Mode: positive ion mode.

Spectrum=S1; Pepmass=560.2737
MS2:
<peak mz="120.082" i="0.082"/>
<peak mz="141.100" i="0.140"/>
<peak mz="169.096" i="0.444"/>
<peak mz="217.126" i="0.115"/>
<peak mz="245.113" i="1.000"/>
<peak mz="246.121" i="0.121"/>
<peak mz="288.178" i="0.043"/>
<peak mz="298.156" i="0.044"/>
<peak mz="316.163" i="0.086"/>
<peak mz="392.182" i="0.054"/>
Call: [M+H]+ of C27H37N5O8; probably CC(N)C(=O)N1CCCC1C(=O)NC(Cc1ccccc1)C(=O)N1CCCC1C(=O)NC(CCC(=O)O)C(=O)O or a near isomer. It comes off at 142 s.
Chance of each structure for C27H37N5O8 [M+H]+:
- CC(N)C(=O)N1CCCC1C(=O)NC(Cc1ccccc1)C(=O)N1CCCC1C(=O)NC(CCC(=O)O)C(=O)O, p=0.75
- none of these, p=0.25
Assigned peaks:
- 245.113 C10H17N2O5+
- 120.082 C8H10N+

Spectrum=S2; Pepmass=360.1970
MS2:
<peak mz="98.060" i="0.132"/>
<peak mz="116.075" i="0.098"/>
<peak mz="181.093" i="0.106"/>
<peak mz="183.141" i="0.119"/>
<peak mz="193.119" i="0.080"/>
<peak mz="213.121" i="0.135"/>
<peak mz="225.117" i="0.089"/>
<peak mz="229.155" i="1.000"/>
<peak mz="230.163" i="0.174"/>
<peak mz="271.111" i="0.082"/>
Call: Best ion formula, uncertain: C16H30N3O4S+. A better scan would help confirm this. It comes off at 145 s.
Chance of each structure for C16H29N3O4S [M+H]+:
- Met-Pro-Ile, CCC(C)C(NC(=O)C1CCCN1C(=O)C(N)CCSC)C(=O)O, p=0.21
- Met-Pro-Leu, CSCCC(N)C(=O)N1CCCC1C(=O)NC(CC(C)C)C(=O)O, p=0.05
- CSCCC(N)C(=O)N1CCC(C(=O)NC(C(=O)O)C(C)C)CC1, p=0.03
- none of these, p=0.71
Assigned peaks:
- 271.111 C12H19N2O3S+
- 230.163 C14H20N3+
- 229.155 C11H21N2O3+
- 225.117 C9H21O4S+
- 213.121 C10H17N2O3+
- 193.119 C7H17N2O4+
- 98.060 C5H8NO+

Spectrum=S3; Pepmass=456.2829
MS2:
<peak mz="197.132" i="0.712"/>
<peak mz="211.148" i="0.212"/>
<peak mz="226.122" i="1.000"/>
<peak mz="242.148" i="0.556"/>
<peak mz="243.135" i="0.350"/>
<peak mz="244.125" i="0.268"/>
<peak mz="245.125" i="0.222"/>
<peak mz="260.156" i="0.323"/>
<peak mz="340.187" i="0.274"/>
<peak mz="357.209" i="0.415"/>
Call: Likely formula C21H37N5O6 ([M+H]+, ion C21H38N5O6+). A better scan would help confirm this. It comes off at 146 s.
Chance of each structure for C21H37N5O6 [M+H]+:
- CC(C)CC(NC(=O)C(CCC(N)=O)NC(=O)C1CCCN1C(=O)C(N)C(C)C)C(=O)O (in silico), p=0.11
- CCC(C)C(NC(=O)C(CCC(N)=O)NC(=O)C1CCCN1C(=O)C(N)C(C)C)C(=O)O (in silico), p=0.04
- none of these, p=0.85
Assigned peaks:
- 357.209 C16H29N4O5+
- 340.187 C16H26N3O5+
- 245.125 C9H17N4O4+
- 244.125 C5H18N5O6+
- 243.135 C11H19N2O4+
- 226.122 C15H16NO+
- 211.148 C16H19+
- 197.132 C15H17+

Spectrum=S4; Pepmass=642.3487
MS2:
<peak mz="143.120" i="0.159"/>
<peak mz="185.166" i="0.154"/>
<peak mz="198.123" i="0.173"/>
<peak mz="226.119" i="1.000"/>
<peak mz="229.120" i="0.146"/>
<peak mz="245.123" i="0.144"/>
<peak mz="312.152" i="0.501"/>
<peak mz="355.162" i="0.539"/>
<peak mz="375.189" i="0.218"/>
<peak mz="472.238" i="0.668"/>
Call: Likely formula C28H47N7O10 ([M+H]+, ion C28H48N7O10+). It comes off at 146 s.
Assigned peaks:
- 245.123 C9H17N4O4+
- 226.119 C10H16N3O3+
- 198.123 C9H16N3O2+
- 185.166 C10H21N2O+

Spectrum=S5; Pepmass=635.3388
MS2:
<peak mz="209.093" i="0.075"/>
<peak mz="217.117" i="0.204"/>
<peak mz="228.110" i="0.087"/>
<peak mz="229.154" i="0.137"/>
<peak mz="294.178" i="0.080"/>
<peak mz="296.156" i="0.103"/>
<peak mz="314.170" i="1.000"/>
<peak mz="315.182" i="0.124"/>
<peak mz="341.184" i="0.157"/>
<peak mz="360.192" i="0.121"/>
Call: Best ion formula, uncertain: C30H47N6O9+. A better scan would help confirm this. It comes off at 148 s.
Assigned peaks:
- 360.192 C19H26N3O4+
- 296.156 C9H22N5O6+
- 229.154 C11H21N2O3+
- 209.093 C10H13N2O3+

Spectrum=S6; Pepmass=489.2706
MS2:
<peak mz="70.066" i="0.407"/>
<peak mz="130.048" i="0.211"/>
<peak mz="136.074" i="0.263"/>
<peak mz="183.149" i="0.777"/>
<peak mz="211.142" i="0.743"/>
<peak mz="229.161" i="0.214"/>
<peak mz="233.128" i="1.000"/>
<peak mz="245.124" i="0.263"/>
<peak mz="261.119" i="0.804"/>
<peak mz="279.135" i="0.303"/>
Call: [M+H]+ of C25H36N4O6; a weak lead is CC(C)CC(N)C(=O)N1CCCC1C(=O)NC(Cc1ccc(O)cc1)C(=O)N1CCCC1C(=O)O or something close to it. It comes off at 148 s.
Chance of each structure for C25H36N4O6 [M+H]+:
- CC(C)CC(N)C(=O)N1CCCC1C(=O)NC(Cc1ccc(O)cc1)C(=O)N1CCCC1C(=O)O, p=0.38
- CCC(C)C(N)C(=O)N1CCCC1C(=O)NC(Cc1ccc(O)cc1)C(=O)N1CCCC1C(=O)O (in silico), p=0.06
- none of these, p=0.56
Assigned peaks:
- 261.119 C9H17N4O5+
- 245.124 C9H17N4O4+
- 233.128 C13H17N2O2+
- 229.161 C16H21O+
- 183.149 C10H19N2O+
- 70.066 C4H8N+

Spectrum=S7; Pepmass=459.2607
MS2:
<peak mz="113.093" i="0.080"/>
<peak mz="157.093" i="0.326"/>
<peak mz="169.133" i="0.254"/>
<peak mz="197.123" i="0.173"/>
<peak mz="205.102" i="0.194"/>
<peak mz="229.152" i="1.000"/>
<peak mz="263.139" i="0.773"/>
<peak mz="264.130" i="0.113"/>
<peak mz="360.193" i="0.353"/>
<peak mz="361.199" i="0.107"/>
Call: Best ion formula, uncertain: C24H35N4O5+. A better scan would help confirm this. It comes off at 148 s.
Chance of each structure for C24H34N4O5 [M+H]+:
- CC(C)C(N)C(=O)N1CCCC1C(=O)N1CCCC1C(=O)NC(Cc1ccccc1)C(=O)O (in silico), p=0.08
- CC(C)C(NC(=O)C1CCCN1)C(=O)N1CCCC1C(=O)NC(Cc1ccccc1)C(=O)O (in silico), p=0.03
- CC(C)C(N)C(=O)N1CCCC1C(=O)NC(Cc1ccccc1)C(=O)N1CCCC1C(=O)O (in silico), p=0.03
- none of these, p=0.86
Assigned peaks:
- 360.193 C19H26N3O4+
- 263.139 C14H19N2O3+
- 229.152 C11H21N2O3+
- 205.102 C16H13+
- 197.123 C5H17N4O4+
- 169.133 C9H17N2O+

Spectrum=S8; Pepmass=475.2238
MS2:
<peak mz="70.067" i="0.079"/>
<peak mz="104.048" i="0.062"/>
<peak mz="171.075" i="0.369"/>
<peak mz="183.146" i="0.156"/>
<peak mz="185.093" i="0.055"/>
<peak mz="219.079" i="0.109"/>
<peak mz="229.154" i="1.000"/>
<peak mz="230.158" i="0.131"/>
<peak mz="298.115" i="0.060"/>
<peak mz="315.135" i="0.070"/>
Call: Likely formula C20H34N4O7S ([M+H]+, ion C20H35N4O7S+). A better scan would help confirm this. It comes off at 150 s.
Assigned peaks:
- 229.154 C11H21N2O3+
- 185.093 C8H13N2O3+
- 171.075 C7H11N2O3+
- 104.048 C7H6N+
- 70.067 C4H8N+

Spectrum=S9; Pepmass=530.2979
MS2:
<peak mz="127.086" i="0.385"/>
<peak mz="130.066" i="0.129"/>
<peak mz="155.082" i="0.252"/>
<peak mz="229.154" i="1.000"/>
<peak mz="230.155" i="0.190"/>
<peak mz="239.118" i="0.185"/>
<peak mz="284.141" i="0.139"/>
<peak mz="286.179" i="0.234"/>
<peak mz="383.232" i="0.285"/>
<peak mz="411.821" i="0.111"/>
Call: Best ion formula, uncertain: C27H40N5O6+. A better scan would help confirm this. It comes off at 156 s.
Chance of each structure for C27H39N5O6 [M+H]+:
- CCC(C)C(NC(=O)C1CCCN1C(=O)CNC(=O)C1CCCN1C(=O)C(N)Cc1ccccc1)C(=O)O, p=0.23
- CC(C)CC(NC(=O)C1CCCN1C(=O)CNC(=O)C1CCCN1C(=O)C(N)Cc1ccccc1)C(=O)O (in silico), p=0.05
- none of these, p=0.72
Assigned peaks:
- 239.118 C15H15N2O+
- 229.154 C11H21N2O3+
- 155.082 C7H11N2O2+
- 130.066 C9H8N+
- 127.086 C6H11N2O+

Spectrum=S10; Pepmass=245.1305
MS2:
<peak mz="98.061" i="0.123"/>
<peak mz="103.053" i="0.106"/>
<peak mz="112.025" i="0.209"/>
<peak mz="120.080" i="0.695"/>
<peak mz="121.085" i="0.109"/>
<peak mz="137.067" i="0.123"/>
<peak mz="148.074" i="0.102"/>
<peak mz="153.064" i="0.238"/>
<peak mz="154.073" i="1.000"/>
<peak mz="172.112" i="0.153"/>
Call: [M+H]+ of C14H16N2O2; probably cyclo(L-Phe-D-Pro), O=C1NC(Cc2ccccc2)C(=O)N2CCCC12 or a near isomer. Likely class: Carboxylic acids and derivatives. It comes off at 158 s.
Chance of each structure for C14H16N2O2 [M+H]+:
- cyclo(L-Phe-D-Pro), O=C1NC(Cc2ccccc2)C(=O)N2CCCC12, p=0.81
- none of these, p=0.19
Assigned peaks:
- 172.112 C12H14N+
- 153.064 C7H9N2O2+
- 148.074 C9H10NO+
- 120.080 C8H10N+
- 103.053 C8H7+
- 98.061 C5H8NO+

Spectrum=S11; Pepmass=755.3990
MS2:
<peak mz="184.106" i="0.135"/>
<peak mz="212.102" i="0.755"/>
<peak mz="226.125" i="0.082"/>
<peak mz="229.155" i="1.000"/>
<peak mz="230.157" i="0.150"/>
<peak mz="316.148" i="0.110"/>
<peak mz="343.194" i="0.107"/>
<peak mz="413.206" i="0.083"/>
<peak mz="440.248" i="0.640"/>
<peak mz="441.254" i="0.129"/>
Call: Likely formula C33H54N8O12 ([M+H]+, ion C33H55N8O12+). It comes off at 158 s.
Assigned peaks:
- 229.155 C11H21N2O3+
- 212.102 C9H14N3O3+

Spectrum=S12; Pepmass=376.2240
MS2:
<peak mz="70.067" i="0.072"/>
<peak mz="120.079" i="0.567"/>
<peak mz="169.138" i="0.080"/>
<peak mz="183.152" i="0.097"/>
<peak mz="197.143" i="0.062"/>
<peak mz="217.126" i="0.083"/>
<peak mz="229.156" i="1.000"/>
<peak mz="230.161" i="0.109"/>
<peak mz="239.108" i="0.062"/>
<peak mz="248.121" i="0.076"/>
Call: Best ion formula, uncertain: C20H30N3O4+. It comes off at 160 s.
Chance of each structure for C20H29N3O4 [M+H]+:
- Phe-Pro-Ile, CCC(C)C(NC(=O)C1CCCN1C(=O)C(N)Cc1ccccc1)C(=O)O, p=0.33
- CC(C)C(NC(=O)C1CCN(C(=O)C(N)Cc2ccccc2)CC1)C(=O)O, p=0.14
- none of these, p=0.53
Assigned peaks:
- 120.079 C8H10N+
- 70.067 C4H8N+

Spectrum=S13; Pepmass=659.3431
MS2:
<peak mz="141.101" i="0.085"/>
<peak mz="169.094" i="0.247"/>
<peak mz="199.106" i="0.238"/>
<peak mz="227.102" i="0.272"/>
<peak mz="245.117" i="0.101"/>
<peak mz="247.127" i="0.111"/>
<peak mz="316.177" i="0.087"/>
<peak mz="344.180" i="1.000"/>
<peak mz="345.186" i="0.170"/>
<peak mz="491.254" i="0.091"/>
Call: Likely formula C32H46N6O9 ([M+H]+, ion C32H47N6O9+). Likely class: Carboxylic acids and derivatives. A better scan would help confirm this. It comes off at 160 s.
Chance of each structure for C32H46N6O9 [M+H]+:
- CC(N)C(=O)N1CCCC1C(=O)NC(Cc1ccccc1)C(=O)N1CCCC1C(=O)NC(CCC(=O)O)C(=O)NC(C(=O)O)C(C)C (in silico), p=0.20
- none of these, p=0.80
Assigned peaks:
- 247.127 C10H19N2O5+
- 199.106 C9H15N2O3+

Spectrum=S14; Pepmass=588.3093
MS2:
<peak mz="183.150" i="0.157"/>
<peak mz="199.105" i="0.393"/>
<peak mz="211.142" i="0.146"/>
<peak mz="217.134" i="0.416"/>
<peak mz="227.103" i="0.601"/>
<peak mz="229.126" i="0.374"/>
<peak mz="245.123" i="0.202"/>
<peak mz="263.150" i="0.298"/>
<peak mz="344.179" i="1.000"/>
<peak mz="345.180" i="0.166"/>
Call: Likely formula C29H41N5O8 ([M+H]+, ion C29H42N5O8+). A better scan would help confirm this. It comes off at 163 s.
Assigned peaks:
- 245.123 C9H17N4O4+
- 227.103 C10H15N2O4+
- 217.134 C13H17N2O+
- 199.105 C4H15N4O5+
- 183.150 C10H19N2O+

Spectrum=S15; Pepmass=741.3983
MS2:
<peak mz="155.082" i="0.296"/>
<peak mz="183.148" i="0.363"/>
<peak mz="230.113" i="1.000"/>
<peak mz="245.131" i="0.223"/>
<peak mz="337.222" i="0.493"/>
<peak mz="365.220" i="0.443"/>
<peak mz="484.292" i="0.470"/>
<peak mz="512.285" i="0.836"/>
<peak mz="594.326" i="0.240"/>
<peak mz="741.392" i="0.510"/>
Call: [M+H]+ of C36H52N8O9; a weak lead is CCC(C)C(NC(=O)C1CCCN1C(=O)CNC(=O)C1CCCN1C(=O)C(N)Cc1ccccc1)C(=O)N1CCCC1C(=O)NC(CC(N)=O)C(=O)O or something close to it. It comes off at 164 s.
Chance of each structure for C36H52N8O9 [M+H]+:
- CCC(C)C(NC(=O)C1CCCN1C(=O)CNC(=O)C1CCCN1C(=O)C(N)Cc1ccccc1)C(=O)N1CCCC1C(=O)NC(CC(N)=O)C(=O)O, p=0.53
- CC(C)CC(NC(=O)C1CCCN1C(=O)CNC(=O)C1CCCN1C(=O)C(N)Cc1ccccc1)C(=O)N1CCCC1C(=O)NC(CC(N)=O)C(=O)O (in silico), p=0.03
- none of these, p=0.44
Assigned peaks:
- 741.392 C36H53N8O9+ (precursor)
- 155.082 C7H11N2O2+

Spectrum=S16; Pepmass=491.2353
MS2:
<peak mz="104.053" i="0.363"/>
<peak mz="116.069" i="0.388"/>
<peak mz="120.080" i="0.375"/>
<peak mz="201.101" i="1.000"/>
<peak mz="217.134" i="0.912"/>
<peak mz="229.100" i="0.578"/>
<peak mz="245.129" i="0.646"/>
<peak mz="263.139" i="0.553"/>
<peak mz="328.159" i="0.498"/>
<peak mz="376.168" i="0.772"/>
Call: Best ion formula, uncertain: C24H35N4O5S+. It comes off at 165 s.
Chance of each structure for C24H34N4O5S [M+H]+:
- CSCCC(N)C(=O)N1CCCC1C(=O)NC(Cc1ccccc1)C(=O)N1CCCC1C(=O)O (in silico), p=0.11
- none of these, p=0.89
Assigned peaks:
- 328.159 C16H26NO4S+
- 263.139 C14H19N2O3+
- 217.134 C13H17N2O+
- 120.080 C8H10N+
- 104.053 C4H10NS+

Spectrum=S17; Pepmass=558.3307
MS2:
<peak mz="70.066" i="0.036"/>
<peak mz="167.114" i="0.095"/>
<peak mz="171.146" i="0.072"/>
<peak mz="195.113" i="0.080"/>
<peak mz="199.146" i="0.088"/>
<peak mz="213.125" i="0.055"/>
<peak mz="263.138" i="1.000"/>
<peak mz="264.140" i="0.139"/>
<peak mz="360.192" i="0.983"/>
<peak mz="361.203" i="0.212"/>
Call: [M+H]+ of C29H43N5O6; probably CC(C)C(N)C(=O)NC(C(=O)N1CCCC1C(=O)N1CCCC1C(=O)NC(Cc1ccccc1)C(=O)O)C(C)C or a near isomer. It comes off at 168 s.
Chance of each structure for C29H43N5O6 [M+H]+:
- CC(C)C(N)C(=O)NC(C(=O)N1CCCC1C(=O)N1CCCC1C(=O)NC(Cc1ccccc1)C(=O)O)C(C)C, p=0.76
- none of these, p=0.24
Assigned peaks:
- 361.203 C21H29O5+
- 263.138 C14H19N2O3+
- 195.113 C10H15N2O2+
- 167.114 C4H15N4O3+

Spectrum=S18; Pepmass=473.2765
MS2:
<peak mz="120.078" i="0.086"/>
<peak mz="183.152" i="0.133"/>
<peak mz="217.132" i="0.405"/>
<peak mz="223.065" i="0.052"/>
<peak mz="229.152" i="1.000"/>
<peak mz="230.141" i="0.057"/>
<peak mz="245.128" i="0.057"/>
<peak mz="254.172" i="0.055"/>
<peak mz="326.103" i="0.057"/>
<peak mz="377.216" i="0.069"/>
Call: Likely formula C25H36N4O5 ([M+H]+, ion C25H37N4O5+). Likely class: Polypeptides. A better scan would help confirm this. It comes off at 168 s.
Chance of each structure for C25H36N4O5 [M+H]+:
- CCC(C)C(NC(=O)C1CCCN1C(=O)C(Cc1ccccc1)NC(=O)C1CCCN1)C(=O)O (in silico), p=0.15
- CC(C)CC(NC(=O)C1CCCN1C(=O)C(Cc1ccccc1)NC(=O)C1CCCN1)C(=O)O (in silico), p=0.03
- none of these, p=0.82
Assigned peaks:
- 377.216 C19H29N4O4+
- 254.172 C9H24N3O5+
- 245.128 C14H17N2O2+
- 229.152 C11H21N2O3+
- 120.078 C3H10N3O2+

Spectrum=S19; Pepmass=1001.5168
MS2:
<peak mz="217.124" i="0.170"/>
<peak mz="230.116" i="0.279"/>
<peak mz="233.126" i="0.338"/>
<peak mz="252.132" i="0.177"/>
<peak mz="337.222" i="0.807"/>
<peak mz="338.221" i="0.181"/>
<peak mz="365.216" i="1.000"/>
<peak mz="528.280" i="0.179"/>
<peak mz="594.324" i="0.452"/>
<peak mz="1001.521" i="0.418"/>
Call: [M+H]+ of C50H68N10O12; a weak lead is CCC(C)C(NC(=O)C1CCCN1C(=O)CNC(=O)C1CCCN1C(=O)C(Cc1ccccc1)NC(=O)C1CCCN1C(=O)C(N)Cc1ccc(O)cc1)C(=O)N1CCCC1C(=O)NC(CC(N)=O)C(=O)O or something close to it. Likely class: Carboxylic acids and derivatives. It comes off at 175 s.
Chance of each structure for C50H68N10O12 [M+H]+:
- CCC(C)C(NC(=O)C1CCCN1C(=O)CNC(=O)C1CCCN1C(=O)C(Cc1ccccc1)NC(=O)C1CCCN1C(=O)C(N)Cc1ccc(O)cc1)C(=O)N1CCCC1C(=O)NC(CC(N)=O)C(=O)O, p=0.38
- none of these, p=0.62

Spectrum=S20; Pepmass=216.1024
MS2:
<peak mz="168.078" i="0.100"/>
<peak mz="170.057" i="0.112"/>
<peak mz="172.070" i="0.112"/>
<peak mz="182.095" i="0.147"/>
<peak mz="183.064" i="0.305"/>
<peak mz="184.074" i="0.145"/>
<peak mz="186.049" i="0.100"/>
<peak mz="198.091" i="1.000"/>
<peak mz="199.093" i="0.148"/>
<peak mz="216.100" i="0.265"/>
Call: Likely formula C13H13NO2 ([M+H]+, ion C13H14NO2+). It comes off at 176 s.
Assigned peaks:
- 216.100 C13H14NO2+ (precursor)
- 198.091 C13H12NO+
- 184.074 C12H10NO+

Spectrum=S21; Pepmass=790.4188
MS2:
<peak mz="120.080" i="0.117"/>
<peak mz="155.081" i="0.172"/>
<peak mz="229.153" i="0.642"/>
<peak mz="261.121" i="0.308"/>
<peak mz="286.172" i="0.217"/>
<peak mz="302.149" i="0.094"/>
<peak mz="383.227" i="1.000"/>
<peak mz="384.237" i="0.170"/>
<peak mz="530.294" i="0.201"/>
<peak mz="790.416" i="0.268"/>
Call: [M+H]+ of C41H55N7O9; probably CCC(C)C(NC(=O)C1CCCN1C(=O)CNC(=O)C1CCCN1C(=O)C(Cc1ccccc1)NC(=O)C1CCCN1C(=O)C(N)Cc1ccc(O)cc1)C(=O)O or a near isomer. It comes off at 180 s.
Chance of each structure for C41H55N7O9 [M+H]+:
- CCC(C)C(NC(=O)C1CCCN1C(=O)CNC(=O)C1CCCN1C(=O)C(Cc1ccccc1)NC(=O)C1CCCN1C(=O)C(N)Cc1ccc(O)cc1)C(=O)O, p=0.70
- none of these, p=0.30
Assigned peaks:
- 790.416 C41H56N7O9+ (precursor)
- 286.172 C8H24N5O6+
- 229.153 C11H21N2O3+
- 155.081 C7H11N2O2+
- 120.080 C8H10N+

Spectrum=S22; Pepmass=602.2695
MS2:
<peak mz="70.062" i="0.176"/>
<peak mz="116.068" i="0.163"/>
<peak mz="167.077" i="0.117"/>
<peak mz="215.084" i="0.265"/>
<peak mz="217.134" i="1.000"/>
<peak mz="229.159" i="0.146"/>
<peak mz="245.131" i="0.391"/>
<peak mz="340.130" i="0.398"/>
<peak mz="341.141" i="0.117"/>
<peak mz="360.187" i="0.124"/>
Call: Likely formula C29H39N5O7S ([M+H]+, ion C29H40N5O7S+). A better scan would help confirm this. It comes off at 183 s.
Chance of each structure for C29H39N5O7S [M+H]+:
- CSCCC(NC(=O)C1CCC(=O)N1)C(=O)N1CCCC1C(=O)NC(Cc1ccccc1)C(=O)N1CCCC1C(=O)O (in silico), p=0.18
- none of these, p=0.82
Assigned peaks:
- 217.134 C13H17N2O+

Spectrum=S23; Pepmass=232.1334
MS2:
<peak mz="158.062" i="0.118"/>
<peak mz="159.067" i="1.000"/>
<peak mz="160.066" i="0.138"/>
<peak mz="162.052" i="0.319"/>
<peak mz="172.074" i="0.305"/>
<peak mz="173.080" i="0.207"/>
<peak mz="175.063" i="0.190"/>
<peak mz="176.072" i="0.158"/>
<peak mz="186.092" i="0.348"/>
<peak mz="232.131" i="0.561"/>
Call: Likely formula C14H17NO2 ([M+H]+, ion C14H18NO2+). A better scan would help confirm this. It comes off at 205 s.
Chance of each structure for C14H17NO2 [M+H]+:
- 1-hydroxy-2-pentylquinolin-4-one, CCCCCc1cc(=O)c2ccccc2n1O, p=0.41
- none of these, p=0.59
Assigned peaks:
- 232.131 C14H18NO2+ (precursor)
- 186.092 C12H12NO+
- 176.072 C10H10NO2+
- 172.074 C11H10NO+

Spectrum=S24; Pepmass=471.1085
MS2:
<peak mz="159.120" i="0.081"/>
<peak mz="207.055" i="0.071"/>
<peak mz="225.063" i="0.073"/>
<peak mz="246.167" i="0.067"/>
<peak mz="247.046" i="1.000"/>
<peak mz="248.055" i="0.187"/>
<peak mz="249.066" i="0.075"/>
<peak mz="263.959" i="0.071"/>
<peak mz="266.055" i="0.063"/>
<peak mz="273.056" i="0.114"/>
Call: Composition C26H16N4NaO4+; not identified further. A better scan would help confirm this. It comes off at 210 s.
Assigned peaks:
- 207.055 C13H7N2O+

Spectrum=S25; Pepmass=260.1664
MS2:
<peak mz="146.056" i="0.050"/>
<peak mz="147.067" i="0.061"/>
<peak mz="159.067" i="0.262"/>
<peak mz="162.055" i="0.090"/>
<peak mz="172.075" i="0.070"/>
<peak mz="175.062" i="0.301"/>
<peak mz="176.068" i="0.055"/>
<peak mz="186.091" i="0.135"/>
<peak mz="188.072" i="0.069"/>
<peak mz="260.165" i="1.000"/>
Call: Probably not a sample metabolite as such: calcium adduct ion, CaC15H26N+. It comes off at 220 s.

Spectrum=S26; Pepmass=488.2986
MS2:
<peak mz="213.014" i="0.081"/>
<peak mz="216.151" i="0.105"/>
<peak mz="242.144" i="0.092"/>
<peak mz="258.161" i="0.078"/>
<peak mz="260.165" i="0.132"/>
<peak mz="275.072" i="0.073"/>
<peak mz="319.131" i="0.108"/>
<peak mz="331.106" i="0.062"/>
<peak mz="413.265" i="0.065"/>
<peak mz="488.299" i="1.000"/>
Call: Best ion formula, uncertain: C26H43NNaO6+. Likely class: Steroids and steroid derivatives. A better scan would help confirm this. It comes off at 221 s.
Assigned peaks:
- 488.299 C26H43NNaO6+ (precursor)
- 413.265 C24H38NaO4+
- 260.165 C16H22NO2+

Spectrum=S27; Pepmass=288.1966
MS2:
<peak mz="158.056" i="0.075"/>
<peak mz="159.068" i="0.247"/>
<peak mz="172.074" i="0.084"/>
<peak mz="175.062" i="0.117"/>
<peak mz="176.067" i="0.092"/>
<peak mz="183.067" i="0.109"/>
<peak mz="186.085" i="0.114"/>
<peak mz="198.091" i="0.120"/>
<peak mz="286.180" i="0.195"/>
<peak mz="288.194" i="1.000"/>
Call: Composition C18H26NO2+; not identified further. It comes off at 235 s.

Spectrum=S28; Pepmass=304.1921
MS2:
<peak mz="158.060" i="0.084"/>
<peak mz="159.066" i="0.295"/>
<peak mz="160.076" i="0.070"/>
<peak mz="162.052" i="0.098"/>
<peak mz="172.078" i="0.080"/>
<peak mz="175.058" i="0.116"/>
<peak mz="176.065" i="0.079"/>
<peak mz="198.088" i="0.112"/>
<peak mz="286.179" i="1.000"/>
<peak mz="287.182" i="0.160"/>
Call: Best ion formula, uncertain: C18H26NO3+. It comes off at 239 s.
Assigned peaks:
- 286.179 C18H24NO2+
- 160.076 C10H10NO+
- 158.060 C10H8NO+

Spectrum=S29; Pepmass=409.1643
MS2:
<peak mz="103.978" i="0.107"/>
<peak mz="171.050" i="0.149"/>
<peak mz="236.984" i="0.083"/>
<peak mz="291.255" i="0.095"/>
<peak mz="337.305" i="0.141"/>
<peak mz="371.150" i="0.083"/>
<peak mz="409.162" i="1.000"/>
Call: Best ion formula, uncertain: C22H26NaO6+. A better scan would help confirm this. It comes off at 247 s.

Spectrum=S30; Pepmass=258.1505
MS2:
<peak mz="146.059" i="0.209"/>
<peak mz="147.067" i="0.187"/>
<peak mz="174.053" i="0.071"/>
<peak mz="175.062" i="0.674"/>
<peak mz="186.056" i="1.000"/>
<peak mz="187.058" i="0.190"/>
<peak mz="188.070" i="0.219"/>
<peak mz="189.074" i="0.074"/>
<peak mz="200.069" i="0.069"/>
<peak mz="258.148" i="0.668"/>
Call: Probably not a sample metabolite as such: calcium adduct ion, CaC13H25NNa+. It comes off at 264 s.

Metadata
Organism: Pseudomonas aeruginosa
Mass spectrometer: microTOF LC
Study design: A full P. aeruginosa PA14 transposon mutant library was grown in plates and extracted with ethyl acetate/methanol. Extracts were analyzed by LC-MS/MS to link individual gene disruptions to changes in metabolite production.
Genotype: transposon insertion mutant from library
Strain: PA14
Extract: ethyl acetate/methanol
Title: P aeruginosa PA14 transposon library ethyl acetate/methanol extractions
Tags: proteomics
MassIVE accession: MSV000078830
